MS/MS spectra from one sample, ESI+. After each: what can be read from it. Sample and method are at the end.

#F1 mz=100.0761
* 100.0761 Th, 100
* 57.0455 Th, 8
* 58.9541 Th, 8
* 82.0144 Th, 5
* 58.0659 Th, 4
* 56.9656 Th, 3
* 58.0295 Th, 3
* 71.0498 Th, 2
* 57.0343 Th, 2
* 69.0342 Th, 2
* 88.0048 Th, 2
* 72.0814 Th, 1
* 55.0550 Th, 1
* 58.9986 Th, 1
Precursor loses C2H2O to 58.0659, C3H6 to 58.0295. Formula: undetermined. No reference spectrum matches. The spectrum may be mixed. Eluted at 49 s. Collision energy 50.

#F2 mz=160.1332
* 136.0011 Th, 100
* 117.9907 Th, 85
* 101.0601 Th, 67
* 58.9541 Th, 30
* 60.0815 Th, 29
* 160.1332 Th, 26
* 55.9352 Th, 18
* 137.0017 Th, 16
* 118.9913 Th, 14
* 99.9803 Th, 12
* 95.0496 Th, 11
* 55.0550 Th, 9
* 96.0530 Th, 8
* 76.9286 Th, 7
Tentative composition C8H18NO2+. Much of the strong signal is not assigned to this ion. The spectrum may be mixed. Eluted at 49 s. Collision energy 50.

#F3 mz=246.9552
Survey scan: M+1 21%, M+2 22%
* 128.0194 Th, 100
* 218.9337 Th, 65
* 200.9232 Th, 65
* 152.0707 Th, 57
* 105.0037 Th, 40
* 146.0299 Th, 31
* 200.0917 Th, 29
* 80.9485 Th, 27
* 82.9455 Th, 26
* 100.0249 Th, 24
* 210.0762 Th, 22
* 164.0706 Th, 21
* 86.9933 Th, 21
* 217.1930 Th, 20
Formula: undetermined. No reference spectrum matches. Eluted at 49 s. Collision energy 50.

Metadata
Instrument: Thermo Q Exactive HF hybrid Orbitrap
Run type: pooled QC
Sample metadata: material: Phytoplankton
Title: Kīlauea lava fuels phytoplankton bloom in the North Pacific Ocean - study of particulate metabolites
